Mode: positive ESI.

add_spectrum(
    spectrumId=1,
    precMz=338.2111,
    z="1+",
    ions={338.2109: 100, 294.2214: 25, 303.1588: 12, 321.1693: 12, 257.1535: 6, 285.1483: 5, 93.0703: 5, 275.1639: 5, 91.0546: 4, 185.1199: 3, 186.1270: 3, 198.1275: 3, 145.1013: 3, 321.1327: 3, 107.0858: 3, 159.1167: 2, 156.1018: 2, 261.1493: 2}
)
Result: Losses from the precursor: CO2 to 294.2214. Ion C22H28NO2+, likely [M+H]+ of C22H27NO2; structure open. Estimated probability 0.74. RT 7.2 min.

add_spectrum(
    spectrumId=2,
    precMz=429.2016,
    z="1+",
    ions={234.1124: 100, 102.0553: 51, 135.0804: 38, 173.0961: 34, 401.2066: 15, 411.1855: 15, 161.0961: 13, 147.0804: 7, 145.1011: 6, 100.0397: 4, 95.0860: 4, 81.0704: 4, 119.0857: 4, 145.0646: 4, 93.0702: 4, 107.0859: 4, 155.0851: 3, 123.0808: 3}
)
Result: Ion C23H29N2O6+, likely [M+H]+ of C23H28N2O6; structure open. Estimated probability 0.81. RT 7.3 min.
Structure candidates for C23H28N2O6 [M+H]+, most likely first: CC(C)(c1ccc(OCC(O)CNC=O)cc1)c1ccc(OCC2CNC(=O)O2)cc1 (in silico) 15% | none of these 85%

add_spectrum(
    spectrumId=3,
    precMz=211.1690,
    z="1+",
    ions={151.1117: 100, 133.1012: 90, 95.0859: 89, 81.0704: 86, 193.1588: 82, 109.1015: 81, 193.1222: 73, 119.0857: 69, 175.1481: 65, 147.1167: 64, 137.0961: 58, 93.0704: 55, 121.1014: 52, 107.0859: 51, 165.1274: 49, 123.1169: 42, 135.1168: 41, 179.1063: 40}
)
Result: Losses from the precursor: H2O to 193.1588, 2 H2O to 175.1481, C2H6O to 165.1274. Small ions: 151.1117 C10H15O+, 137.0961 C9H13O+, 109.1015 C8H13+, 95.0859 C7H11+, 81.0704 C6H9+. RT 7.7 min.

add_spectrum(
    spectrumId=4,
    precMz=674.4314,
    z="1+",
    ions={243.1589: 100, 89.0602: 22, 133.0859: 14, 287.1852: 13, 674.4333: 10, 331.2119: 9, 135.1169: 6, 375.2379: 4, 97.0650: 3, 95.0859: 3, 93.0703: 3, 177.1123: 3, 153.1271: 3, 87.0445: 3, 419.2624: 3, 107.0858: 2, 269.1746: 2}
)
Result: Ion C31H64NO14+, likely [M+NH4]+ of C31H60O14; structure open. Estimated probability 0.90. RT 8.0 min.
Structure candidates for C31H60O14 [M+NH4]+, most likely first: O=C(O)CCCCCCCCCC(=O)OCCOCCOCCOCCOCCOCCOCCOCCOCCOCCO (in silico) 9% | O=C(CCCCCCCCCC(=O)OCCOCCOCCOCCOCCOCCO)OCCOCCOCCOCCO (in silico) 3% | none of these 88%

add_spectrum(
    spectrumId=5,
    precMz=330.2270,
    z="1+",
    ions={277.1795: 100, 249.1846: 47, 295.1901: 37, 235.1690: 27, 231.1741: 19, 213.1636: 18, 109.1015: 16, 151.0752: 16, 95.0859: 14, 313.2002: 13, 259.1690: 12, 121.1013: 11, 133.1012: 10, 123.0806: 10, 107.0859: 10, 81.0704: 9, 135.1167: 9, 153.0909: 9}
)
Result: Losses from the precursor: H2O + NH3 to 295.1901. Ion C17H32NO5+, likely [M+NH4]+ of C17H28O5; structure open. Estimated probability 0.97. RT 8.0 min.

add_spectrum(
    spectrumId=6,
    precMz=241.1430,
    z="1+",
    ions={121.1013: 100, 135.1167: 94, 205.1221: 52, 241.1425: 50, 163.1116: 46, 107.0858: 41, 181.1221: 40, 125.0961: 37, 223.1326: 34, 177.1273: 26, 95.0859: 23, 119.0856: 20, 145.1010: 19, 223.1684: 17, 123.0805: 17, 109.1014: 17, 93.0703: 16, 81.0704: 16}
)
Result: Losses from the precursor: H2O to 223.1326, 2 H2O to 205.1221, C2H4O2 to 181.1221, CH2O2 + H2O to 177.1273. Small ions: 135.1167 C10H15+, 125.0961 C8H13O+, 119.0856 C9H11+, 107.0858 C8H11+, 95.0859 C7H11+. Ranked ion formulas (unconfirmed): C13H21O4+ (score 0.93, explains 60%). Top candidate: [M+H]+ of C13H20O4. RT 8.0 min.

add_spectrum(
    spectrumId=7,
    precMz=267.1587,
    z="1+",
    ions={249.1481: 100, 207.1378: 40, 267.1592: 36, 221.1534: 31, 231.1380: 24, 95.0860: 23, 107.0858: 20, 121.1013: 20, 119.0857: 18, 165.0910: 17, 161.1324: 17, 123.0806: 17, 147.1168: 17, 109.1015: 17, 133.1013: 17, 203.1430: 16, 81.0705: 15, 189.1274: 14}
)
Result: Losses from the precursor: H2O to 249.1481, 2 H2O to 231.1380, CH2O2 to 221.1534, C2H4O2 to 207.1378. Ion formula C15H23O4+; adduct and structure open. Estimated probability 1.00. RT 8.0 min.

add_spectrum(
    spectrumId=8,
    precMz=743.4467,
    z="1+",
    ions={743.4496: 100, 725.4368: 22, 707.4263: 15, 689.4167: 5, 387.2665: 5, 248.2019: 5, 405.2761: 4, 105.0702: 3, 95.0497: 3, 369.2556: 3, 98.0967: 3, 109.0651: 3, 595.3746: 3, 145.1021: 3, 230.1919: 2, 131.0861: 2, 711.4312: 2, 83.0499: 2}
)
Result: Losses from the precursor: 3 H2O to 689.4167. Small ions: 131.0861 C10H11+, 109.0651 C7H9O+, 105.0702 C8H9+, 98.0967 C6H12N+, 95.0497 C6H7O+. RT 8.2 min.

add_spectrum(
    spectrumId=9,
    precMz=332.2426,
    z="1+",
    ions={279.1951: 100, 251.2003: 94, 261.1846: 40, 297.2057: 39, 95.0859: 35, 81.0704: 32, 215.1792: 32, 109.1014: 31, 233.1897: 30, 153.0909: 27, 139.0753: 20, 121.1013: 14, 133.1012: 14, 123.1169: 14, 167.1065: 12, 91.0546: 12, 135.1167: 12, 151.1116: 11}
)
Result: Losses from the precursor: H2O + NH3 to 297.2057. Ion C17H34NO5+, likely [M+NH4]+ of C17H30O5; structure open. Estimated probability 0.98. RT 8.6 min.

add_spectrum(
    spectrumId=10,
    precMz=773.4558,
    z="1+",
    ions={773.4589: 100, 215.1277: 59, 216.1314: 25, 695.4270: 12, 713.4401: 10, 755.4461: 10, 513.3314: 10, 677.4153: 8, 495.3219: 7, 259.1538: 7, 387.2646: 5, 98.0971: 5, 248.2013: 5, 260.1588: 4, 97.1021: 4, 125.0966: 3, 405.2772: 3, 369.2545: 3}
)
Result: Small ions: 125.0966 C8H13O+, 98.0971 C6H12N+. RT 8.9 min.

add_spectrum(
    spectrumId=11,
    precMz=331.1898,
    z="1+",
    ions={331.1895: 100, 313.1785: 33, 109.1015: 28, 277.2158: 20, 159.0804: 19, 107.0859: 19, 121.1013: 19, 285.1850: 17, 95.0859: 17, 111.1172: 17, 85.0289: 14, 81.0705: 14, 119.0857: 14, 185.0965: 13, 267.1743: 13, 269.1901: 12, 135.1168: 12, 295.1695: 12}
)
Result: Losses from the precursor: 2 H2O to 295.1695, CH2O2 to 285.1850, CH2O2 + H2O to 267.1743. Ion formula C20H27O4+; adduct and structure open. Estimated probability 1.00. RT 8.9 min.

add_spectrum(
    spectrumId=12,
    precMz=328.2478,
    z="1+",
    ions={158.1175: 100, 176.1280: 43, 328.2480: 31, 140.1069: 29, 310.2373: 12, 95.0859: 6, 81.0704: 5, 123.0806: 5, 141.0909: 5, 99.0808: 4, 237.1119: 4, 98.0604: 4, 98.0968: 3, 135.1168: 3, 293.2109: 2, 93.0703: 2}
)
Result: Losses from the precursor: H2O to 310.2373. Likely CC(C)CC1NC(=O)CCCCCCCC(C)OC(=O)CC1O or a close isomer (C18H33NO4, [M+H]+). Estimated probability 0.77. RT 8.9 min.
Structure candidates for C18H33NO4 [M+H]+, most likely first: CC(C)CC1NC(=O)CCCCCCCC(C)OC(=O)CC1O 32% | none of these 68%

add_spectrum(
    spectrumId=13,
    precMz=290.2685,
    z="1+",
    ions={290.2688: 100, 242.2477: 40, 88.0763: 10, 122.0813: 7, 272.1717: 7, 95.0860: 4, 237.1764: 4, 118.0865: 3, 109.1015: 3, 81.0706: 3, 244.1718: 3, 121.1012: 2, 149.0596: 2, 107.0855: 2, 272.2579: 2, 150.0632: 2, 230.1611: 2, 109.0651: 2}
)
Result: Ion formula probably C16H36NO3+. Estimated probability 0.87. RT 9.0 min.

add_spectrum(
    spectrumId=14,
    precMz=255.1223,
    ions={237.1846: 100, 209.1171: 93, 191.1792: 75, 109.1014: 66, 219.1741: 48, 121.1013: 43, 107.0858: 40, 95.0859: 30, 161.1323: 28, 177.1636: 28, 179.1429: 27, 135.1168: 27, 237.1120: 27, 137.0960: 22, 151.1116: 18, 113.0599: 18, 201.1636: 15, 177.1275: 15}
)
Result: Losses from the precursor: H2O to 237.1120, CH2O2 to 209.1171. Ion C13H19O5+, likely [M+H]+ of C13H18O5; structure open. Estimated probability 0.97. RT 9.2 min.

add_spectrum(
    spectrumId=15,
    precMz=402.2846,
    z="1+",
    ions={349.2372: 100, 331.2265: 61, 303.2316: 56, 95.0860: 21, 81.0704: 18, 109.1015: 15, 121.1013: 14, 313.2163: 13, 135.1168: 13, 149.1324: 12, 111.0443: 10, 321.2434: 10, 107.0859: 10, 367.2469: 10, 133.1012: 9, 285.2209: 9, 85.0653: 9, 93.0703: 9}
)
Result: Ion C21H40NO6+, likely [M+NH4]+ of C21H36O6; structure open. Estimated probability 0.99. RT 9.4 min.

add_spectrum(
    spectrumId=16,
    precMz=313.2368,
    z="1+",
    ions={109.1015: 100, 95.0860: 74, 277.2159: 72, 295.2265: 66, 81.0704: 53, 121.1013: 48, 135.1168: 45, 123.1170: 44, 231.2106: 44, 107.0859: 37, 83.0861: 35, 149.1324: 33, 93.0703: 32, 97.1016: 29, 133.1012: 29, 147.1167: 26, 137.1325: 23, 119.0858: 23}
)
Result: Losses from the precursor: H2O to 295.2265, 2 H2O to 277.2159. Ion C18H33O4+, likely [M+H]+ of C18H32O4; structure open. Estimated probability 0.77. RT 9.7 min.

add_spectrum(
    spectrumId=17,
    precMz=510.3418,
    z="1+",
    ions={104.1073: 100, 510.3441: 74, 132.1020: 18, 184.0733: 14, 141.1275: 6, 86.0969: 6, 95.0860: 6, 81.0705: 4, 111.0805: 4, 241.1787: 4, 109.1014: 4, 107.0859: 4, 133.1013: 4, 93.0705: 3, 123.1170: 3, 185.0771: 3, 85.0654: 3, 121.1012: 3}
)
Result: Likely LDGCC 18:4, CCC=CCC=CCC=CCC=CCCCCC(=O)OCC(O)COC(OCC[N+](C)(C)C)C(=O)[O-] or a close isomer (C28H47NO7, [M+H]+). Estimated probability 0.73. RT 9.8 min.

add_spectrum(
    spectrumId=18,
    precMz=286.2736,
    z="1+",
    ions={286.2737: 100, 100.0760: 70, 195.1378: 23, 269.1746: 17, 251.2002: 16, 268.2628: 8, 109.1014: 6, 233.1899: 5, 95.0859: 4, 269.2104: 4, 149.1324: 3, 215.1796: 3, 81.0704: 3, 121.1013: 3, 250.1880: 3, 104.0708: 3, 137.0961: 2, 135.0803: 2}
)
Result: Ion C17H36NO2+, likely [M+H]+ of C17H35NO2; structure open. Estimated probability 0.77. RT 9.8 min.

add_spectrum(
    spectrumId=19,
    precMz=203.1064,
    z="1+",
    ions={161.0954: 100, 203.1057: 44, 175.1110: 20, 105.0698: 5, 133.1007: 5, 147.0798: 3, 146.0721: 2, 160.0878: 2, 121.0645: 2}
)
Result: Losses from the precursor: CO to 175.1110, C2H2O to 161.0954. Ion formula C13H15O2+; adduct and structure open. This scan alone may not settle the call. RT 10.3 min.

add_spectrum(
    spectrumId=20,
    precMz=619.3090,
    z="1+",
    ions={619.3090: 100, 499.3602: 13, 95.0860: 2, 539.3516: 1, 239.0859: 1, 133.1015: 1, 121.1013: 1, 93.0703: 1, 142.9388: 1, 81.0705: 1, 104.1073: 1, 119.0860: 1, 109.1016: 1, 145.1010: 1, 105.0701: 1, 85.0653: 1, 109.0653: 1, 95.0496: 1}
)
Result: Small ions: 119.0860 C9H11+, 104.1073 C5H14NO+, 95.0860 C7H11+, 93.0703 C7H9+, 81.0705 C6H9+. RT 10.7 min.

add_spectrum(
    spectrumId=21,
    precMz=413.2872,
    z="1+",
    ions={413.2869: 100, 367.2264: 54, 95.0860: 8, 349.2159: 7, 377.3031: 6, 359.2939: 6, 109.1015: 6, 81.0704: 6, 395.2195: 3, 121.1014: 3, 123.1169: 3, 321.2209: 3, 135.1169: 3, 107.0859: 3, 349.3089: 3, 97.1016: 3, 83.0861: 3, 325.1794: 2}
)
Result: Ion formula C21H42NaO6+; adduct and structure open. This ion alone may not settle the call. RT 10.8 min.

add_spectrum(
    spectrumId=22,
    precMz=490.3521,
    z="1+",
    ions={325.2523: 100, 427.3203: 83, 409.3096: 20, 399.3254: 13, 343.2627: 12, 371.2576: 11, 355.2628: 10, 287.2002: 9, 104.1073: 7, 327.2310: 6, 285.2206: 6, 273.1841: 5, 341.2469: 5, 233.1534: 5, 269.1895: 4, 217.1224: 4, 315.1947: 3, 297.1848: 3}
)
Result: Ion formula C29H48NO5+; adduct and structure open. RT 10.9 min.

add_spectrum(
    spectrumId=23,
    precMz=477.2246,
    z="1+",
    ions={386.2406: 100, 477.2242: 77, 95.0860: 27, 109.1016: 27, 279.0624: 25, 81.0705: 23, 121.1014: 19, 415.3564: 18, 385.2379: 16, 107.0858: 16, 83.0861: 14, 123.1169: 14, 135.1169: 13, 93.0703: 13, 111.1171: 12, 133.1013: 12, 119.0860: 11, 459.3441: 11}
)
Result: Ion C27H34NaO6+, likely [M+Na]+ of C27H34O6; structure open. This ion alone may not settle the call. Estimated probability 0.72. RT 11.0 min.

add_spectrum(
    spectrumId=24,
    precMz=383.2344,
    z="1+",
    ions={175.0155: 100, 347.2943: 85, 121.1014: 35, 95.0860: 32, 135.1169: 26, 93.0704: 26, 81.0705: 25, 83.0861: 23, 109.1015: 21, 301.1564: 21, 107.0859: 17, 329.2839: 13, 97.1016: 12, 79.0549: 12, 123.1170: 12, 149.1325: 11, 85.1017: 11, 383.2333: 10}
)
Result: Small ions: 135.1169 C10H15+, 95.0860 C7H11+, 93.0704 C7H9+, 83.0861 C6H11+, 81.0705 C6H9+. RT 11.0 min.

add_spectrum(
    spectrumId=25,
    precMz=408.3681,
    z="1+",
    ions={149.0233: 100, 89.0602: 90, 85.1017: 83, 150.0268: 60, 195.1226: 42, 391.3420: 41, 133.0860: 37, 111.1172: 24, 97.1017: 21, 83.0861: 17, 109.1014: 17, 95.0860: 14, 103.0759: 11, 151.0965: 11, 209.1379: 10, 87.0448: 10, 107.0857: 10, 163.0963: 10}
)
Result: Losses from the precursor: NH3 to 391.3420. Ion formula C22H50NO5+; adduct and structure open. Likely class: Organooxygen compounds. This scan alone may not settle the call. Estimated probability 0.97. RT 11.1 min.

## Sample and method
Source given for the study: environmental samples
MS platform: Q Exactive
Sample metadata: treatment: xenobiotic mix spike; material: seawater extracted on PPL resin; time: 20 h; setting: coastal seawater pier; dose: 0 ng; storage ph: 7
Study: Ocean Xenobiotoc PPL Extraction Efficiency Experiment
Tags: DOM, Xenobiotics, PPL Solid Phase Extraction, Extraction Efficiency, Non-Targeted Screening
Accession: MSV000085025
